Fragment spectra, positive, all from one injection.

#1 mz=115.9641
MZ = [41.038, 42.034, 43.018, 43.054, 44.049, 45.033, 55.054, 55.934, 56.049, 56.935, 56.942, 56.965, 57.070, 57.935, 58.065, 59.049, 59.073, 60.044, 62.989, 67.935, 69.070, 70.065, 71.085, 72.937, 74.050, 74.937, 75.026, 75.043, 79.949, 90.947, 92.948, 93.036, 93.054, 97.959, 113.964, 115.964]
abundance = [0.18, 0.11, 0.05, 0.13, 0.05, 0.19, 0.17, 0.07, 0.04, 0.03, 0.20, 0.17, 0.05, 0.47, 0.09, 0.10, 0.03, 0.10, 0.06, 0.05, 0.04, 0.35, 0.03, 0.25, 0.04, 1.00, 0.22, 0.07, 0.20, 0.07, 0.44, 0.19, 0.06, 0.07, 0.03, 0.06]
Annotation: Not annotated. Observed at 0.0 min. Energy setting: 35.

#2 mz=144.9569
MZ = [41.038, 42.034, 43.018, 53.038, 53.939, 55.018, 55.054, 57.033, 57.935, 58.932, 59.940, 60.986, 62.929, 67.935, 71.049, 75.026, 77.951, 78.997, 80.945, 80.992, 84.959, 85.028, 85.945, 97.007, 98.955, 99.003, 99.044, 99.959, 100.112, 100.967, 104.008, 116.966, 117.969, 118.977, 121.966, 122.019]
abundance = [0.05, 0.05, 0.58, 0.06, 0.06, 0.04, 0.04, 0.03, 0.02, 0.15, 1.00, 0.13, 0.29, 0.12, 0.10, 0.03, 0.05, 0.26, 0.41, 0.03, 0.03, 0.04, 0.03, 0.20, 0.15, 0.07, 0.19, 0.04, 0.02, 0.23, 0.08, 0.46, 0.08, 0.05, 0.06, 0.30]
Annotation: Losses from the precursor: CO2 to 100.967. Observed at 0.0 min. Energy setting: 35.

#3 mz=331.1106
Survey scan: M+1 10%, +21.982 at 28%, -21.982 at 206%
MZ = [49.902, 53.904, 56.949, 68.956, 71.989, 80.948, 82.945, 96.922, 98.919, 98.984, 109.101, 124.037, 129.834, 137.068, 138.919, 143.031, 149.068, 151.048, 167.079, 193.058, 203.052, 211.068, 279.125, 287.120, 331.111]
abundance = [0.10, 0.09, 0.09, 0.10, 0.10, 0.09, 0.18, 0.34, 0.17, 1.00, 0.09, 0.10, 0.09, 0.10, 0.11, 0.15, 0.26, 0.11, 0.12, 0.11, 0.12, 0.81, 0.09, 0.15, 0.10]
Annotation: C11H20N2NaO8+; most likely C11H20N2O8 as [M+Na]+. No structure assigned. This ion alone may not settle the call. Observed at 1.1 min. Energy setting: 35.
Assigned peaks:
  109.101 C8H13+
  124.037 C4H7NNaO2+
  137.068 C5H10N2NaO+
  143.031 C4H8NaO4+
  149.068 C6H10N2NaO+
  151.048 C5H8N2NaO2+
  167.079 C6H12N2NaO2+
  193.058 C7H10N2NaO3+
  203.052 C6H12NaO6+
  211.068 C7H12N2NaO4+
  287.120 C10H20N2NaO6+ loss of CO2
  331.111 C11H20N2NaO8+ precursor

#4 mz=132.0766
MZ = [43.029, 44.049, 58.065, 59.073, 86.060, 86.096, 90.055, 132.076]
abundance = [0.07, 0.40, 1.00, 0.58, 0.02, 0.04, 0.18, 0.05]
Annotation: [M+H]+ of C4H9N3O2; best candidate, uncertain: Creatine, CN(CC(=O)O)C(=N)N. A better scan would help confirm this. The spectrum may be mixed. Observed at 1.2 min. Energy setting: 35.
Assigned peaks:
  44.049 C2H6N+ loss of C2H4N2O2
  58.065 C3H8N+ loss of CH2N2O2
  90.055 C3H8NO2+ loss of CH2N2
  132.076 C4H10N3O2+ precursor
Possible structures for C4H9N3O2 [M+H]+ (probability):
  Creatine, CN(CC(=O)O)C(=N)N: 57%
  2-carbamimidamidopropanoic acid, CC(NC(=N)N)C(=O)O: 5%
  not listed: 38%

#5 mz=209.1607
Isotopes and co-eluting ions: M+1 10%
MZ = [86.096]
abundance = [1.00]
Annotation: By mass alone: 86.096 C5H12N+. Commonly read as 86.096 (leucine or isoleucine immonium), though other structures fit. Ranked ion formulas (unconfirmed): C7H21N4O3+, score 0.58. The first would be C7H20N4O3 as [M+H]+. Observed at 1.2 min. Energy setting: 35.

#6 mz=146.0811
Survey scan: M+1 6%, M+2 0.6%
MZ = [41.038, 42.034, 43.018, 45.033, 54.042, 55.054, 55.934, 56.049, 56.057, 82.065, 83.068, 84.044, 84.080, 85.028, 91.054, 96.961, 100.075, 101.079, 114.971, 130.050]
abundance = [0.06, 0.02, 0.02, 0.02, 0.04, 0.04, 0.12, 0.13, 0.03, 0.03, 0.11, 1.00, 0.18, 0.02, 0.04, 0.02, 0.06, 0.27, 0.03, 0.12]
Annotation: C6H12NO3+; most likely C6H11NO3 as [M+H]+. No structure assigned. Observed at 1.3 min. Energy setting: 35.
Assigned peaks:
  41.038 C3H5+
  55.054 C4H7+ loss of C2H5NO3
  56.049 C3H6N+ loss of C3H6O3
  84.044 C4H6NO+ loss of C2H6O2
  84.080 C5H10N+ loss of CH2O3
  100.075 C5H10NO+ loss of CH2O2
  130.050 C5H8NO3+ loss of CH4

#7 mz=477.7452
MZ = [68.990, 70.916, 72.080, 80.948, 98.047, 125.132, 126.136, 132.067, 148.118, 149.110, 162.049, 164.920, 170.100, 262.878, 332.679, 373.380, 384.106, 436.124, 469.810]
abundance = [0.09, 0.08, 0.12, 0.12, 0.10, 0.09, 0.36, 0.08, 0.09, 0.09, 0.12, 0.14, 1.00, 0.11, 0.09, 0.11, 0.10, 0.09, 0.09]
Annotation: By mass alone: 125.132 C9H17+, 72.080 C4H10N+. Observed at 1.4 min. Energy setting: 35.

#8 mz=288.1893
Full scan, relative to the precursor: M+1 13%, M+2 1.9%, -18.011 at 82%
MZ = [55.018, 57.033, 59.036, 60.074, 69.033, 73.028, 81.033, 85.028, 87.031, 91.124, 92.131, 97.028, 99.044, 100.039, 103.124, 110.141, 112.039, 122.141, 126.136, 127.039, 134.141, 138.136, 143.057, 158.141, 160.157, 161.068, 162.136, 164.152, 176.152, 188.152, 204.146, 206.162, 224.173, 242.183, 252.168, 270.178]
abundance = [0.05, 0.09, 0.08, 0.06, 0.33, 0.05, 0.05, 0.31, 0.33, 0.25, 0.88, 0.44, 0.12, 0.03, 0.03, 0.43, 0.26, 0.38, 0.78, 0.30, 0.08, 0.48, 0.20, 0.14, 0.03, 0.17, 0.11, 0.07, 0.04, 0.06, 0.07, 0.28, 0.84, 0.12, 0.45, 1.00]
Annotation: Losses from the precursor: H2O to 270.178, 2 H2O to 252.168, CH2O2 + H2O to 224.173, C6H10O5 to 126.136. By mass alone: 85.028 C4H5O2+, 81.033 C5H5O+, 73.028 C3H5O2+, 69.033 C4H5O+, 57.033 C3H5O+. Observed at 1.5 min. Energy setting: 35.

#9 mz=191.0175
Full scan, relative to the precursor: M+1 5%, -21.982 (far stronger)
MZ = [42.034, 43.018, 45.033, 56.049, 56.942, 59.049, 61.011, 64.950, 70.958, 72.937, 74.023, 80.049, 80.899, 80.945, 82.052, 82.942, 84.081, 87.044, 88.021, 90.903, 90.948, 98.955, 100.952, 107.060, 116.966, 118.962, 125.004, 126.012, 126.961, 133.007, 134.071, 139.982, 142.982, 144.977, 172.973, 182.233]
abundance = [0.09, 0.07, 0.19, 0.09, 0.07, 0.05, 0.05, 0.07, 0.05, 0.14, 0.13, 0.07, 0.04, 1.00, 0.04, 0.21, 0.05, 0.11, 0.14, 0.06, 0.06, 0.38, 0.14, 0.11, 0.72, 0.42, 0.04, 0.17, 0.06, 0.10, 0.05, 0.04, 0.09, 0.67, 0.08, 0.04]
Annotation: Composition C5H4N4NaO3+; not identified further. This ion alone may not settle the call. Some main peaks are unassigned, so the spectrum may be mixed. Observed at 1.5 min. Energy setting: 35.

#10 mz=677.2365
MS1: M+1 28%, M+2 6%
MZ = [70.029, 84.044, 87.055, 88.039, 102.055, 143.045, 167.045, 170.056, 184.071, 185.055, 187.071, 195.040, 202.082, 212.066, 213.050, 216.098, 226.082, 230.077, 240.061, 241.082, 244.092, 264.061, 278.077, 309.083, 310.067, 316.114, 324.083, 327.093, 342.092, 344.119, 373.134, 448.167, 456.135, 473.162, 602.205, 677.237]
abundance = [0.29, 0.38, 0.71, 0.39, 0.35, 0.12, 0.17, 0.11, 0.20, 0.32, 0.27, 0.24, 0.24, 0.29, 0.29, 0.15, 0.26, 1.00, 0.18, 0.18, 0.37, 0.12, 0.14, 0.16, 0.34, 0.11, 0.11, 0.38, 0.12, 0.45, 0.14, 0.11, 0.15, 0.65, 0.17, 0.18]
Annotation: By mass alone: 170.056 C6H8N3O3+, 143.045 C5H7N2O3+, 102.055 C4H8NO2+, 88.039 C3H6NO2+, 87.055 C3H7N2O+, 84.044 C4H6NO+, 70.029 C3H4NO+. Commonly read as 84.044 (glutamate or glutamine fragment), though other structures fit. Observed at 1.5 min. Energy setting: 35.

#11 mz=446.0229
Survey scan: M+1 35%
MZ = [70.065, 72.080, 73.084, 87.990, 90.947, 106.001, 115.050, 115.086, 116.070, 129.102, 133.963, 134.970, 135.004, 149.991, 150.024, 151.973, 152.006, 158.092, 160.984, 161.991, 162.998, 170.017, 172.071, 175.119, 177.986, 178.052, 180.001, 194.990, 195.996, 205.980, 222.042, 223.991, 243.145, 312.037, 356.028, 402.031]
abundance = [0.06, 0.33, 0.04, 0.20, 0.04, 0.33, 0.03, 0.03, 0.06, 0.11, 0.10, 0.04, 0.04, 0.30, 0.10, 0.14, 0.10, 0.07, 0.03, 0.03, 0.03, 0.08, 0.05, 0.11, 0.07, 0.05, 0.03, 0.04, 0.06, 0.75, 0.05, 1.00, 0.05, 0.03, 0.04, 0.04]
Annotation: By mass alone: 158.092 C6H12N3O2+, 129.102 C6H13N2O+, 116.070 C5H10NO2+, 72.080 C4H10N+, 70.065 C4H8N+. Observed at 1.6 min. Energy setting: 35.

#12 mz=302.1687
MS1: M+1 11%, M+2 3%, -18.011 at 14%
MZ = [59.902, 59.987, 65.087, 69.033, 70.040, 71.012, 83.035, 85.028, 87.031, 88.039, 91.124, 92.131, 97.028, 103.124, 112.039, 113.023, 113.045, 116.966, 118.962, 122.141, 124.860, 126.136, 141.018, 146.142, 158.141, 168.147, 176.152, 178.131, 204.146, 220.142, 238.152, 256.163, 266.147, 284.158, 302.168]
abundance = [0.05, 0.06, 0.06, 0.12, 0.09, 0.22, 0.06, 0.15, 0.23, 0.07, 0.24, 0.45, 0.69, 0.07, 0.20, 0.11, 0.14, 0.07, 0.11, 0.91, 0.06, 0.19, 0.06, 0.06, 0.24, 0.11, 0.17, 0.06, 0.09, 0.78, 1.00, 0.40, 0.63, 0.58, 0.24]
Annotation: Losses from the precursor: H2O to 284.158, 2 H2O to 266.147, CH2O2 to 256.163, CH2O2 + H2O to 238.152. By mass alone: 141.018 C6H5O4+, 112.039 C5H6NO2+, 97.028 C5H5O2+, 88.039 C3H6NO2+, 85.028 C4H5O2+, 71.012 C3H3O2+, 70.040 C2H4N3+, 69.033 C4H5O+. Observed at 1.6 min. Energy setting: 35.

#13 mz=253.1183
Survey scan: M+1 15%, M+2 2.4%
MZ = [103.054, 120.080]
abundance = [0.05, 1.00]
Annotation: [M+H]+ of C12H16N2O4; a weak lead is H-Phe-Ser-OH, NC(Cc1ccccc1)C(=O)NC(CO)C(=O)O or something close to it. Observed at 3.0 min. Energy setting: 35.
Assigned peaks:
  103.054 C8H7+
  120.080 C8H10N+
Possible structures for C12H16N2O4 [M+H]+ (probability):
  H-Phe-Ser-OH, NC(Cc1ccccc1)C(=O)NC(CO)C(=O)O: 45%
  not listed: 55%

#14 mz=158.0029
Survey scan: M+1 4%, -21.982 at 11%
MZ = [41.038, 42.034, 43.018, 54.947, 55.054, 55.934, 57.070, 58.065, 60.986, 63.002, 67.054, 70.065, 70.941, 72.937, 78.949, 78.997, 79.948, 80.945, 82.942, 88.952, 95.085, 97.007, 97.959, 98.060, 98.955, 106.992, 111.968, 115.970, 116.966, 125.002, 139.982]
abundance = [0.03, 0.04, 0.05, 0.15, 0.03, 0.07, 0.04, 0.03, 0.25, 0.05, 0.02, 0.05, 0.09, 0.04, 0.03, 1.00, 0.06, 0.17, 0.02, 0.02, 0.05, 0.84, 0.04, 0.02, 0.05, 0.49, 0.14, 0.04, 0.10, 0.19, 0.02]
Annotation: By mass alone: 43.018 C2H3O+. Observed at 3.7 min. Energy setting: 35.

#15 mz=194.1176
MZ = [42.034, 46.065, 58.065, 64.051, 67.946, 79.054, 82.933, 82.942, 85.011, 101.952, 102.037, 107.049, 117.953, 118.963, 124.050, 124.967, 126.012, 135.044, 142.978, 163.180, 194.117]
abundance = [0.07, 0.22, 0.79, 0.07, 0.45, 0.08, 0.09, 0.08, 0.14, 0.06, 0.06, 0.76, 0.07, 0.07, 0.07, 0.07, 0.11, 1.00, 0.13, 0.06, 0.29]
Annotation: Losses from the precursor: C3H9N to 135.044. By mass alone: 124.050 C5H6N3O+, 107.049 C7H7O+, 79.054 C6H7+, 58.065 C3H8N+, 46.065 C2H8N+, 42.034 C2H4N+. Observed at 5.3 min. Energy setting: 35.

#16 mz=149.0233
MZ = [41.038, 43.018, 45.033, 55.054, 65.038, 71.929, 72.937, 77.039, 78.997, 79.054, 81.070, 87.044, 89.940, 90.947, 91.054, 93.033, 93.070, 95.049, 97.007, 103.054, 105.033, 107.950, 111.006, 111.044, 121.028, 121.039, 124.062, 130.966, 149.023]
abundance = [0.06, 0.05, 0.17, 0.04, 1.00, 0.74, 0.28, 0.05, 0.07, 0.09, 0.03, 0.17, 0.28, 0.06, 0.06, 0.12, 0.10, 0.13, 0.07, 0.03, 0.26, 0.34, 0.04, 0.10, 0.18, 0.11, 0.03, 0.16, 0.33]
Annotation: Composition C8H5O3+; not identified further. Some main peaks are unassigned, so the spectrum may be mixed. The spectrum may be mixed. Observed at 5.3 min. Energy setting: 35.

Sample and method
Species: Homo sapiens
MS platform: Thermo Orbitrap Fusion Lumos Tribrid
This injection: treatment: CD19 CAR T cell therapy; time: day 28 after CAR T infusion; material: bone marrow serum; clinical group: leukemia, long-term responder to CD19 CAR T therapy; method: reversed-phase positive; sample source: Bone marrow serum
Project: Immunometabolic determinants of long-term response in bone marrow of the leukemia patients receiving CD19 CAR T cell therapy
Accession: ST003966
